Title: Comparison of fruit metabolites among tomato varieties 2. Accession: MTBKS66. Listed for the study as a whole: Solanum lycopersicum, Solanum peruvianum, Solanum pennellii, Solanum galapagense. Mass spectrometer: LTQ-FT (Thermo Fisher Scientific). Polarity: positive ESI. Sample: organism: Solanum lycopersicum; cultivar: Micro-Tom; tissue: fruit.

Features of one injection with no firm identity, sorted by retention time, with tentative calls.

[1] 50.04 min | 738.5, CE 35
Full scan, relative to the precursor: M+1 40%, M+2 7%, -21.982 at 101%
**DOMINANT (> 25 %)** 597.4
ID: Tentative composition C41H73NO8P+. A better scan would help confirm this.

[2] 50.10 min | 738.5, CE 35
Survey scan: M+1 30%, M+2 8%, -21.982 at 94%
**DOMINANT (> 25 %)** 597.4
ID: Tentative composition C41H73NO8P+. A better scan would help confirm this. Confidence 0.70.

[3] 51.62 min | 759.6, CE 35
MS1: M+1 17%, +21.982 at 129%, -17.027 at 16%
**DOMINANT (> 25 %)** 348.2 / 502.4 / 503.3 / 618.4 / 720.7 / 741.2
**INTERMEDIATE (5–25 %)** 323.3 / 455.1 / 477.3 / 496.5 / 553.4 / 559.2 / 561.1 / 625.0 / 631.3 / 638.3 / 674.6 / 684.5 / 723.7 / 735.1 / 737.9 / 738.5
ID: Tentative composition C42H81NO8P+. The selected precursor is its M+1 isotope peak.

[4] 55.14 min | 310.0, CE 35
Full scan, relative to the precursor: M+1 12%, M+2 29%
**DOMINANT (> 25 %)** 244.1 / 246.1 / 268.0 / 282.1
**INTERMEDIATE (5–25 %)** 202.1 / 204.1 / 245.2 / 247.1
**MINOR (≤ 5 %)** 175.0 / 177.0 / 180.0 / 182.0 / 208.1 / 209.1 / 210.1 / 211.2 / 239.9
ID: Likely inorganic or metal-containing ion. A better scan would help confirm this. Confidence 0.78.

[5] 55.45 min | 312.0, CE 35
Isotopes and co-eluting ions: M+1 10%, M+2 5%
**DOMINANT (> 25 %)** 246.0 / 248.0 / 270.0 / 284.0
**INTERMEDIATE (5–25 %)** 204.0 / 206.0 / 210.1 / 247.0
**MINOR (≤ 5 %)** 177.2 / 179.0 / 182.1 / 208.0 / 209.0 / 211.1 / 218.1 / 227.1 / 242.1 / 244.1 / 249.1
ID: Likely inorganic or metal-containing ion. A better scan would help confirm this. Confidence 0.78.

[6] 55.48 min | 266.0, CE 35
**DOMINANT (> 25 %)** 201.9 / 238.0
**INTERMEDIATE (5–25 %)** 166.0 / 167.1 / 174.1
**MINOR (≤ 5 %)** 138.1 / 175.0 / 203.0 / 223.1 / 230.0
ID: Likely inorganic or metal-containing ion. A better scan would help confirm this. Confidence 0.78.

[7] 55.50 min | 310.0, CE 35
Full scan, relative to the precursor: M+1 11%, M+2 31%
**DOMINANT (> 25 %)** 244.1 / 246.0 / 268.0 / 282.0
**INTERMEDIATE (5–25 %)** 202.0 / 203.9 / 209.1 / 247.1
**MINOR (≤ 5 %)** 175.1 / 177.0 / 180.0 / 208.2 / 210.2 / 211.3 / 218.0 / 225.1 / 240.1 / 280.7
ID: Likely inorganic or metal-containing ion. A better scan would help confirm this. Confidence 0.78.

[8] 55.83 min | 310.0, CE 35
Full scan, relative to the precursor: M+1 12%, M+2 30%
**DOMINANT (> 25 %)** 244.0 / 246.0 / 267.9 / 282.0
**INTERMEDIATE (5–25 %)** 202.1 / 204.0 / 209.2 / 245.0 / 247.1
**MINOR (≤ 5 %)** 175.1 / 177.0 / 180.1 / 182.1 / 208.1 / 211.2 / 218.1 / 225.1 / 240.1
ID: Likely inorganic or metal-containing ion. A better scan would help confirm this. Confidence 0.78.

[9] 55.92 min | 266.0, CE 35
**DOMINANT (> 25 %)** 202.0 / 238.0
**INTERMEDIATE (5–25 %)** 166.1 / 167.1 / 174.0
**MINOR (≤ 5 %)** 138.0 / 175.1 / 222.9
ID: Likely inorganic or metal-containing ion. A better scan would help confirm this. Confidence 0.78.

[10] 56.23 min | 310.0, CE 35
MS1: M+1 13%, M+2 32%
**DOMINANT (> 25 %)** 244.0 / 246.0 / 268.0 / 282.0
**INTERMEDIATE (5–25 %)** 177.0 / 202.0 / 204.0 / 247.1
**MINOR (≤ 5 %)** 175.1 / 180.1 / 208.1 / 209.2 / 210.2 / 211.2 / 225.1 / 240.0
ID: Likely inorganic or metal-containing ion. A better scan would help confirm this. Confidence 0.78.

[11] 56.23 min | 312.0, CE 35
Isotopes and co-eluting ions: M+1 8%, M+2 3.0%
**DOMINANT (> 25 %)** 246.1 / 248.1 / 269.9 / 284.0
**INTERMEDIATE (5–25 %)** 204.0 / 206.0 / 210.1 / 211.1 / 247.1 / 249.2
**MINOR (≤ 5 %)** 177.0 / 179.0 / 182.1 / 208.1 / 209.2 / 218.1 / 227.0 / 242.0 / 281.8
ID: Likely inorganic or metal-containing ion. A better scan would help confirm this. Confidence 0.78.

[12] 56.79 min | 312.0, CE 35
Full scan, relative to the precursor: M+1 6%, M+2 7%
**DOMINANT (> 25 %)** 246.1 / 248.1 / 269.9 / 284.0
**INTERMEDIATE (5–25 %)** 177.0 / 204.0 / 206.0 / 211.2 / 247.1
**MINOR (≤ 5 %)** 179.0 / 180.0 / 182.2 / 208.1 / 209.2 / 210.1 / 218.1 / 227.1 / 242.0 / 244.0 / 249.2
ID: Likely inorganic or metal-containing ion. A better scan would help confirm this. Confidence 0.78.
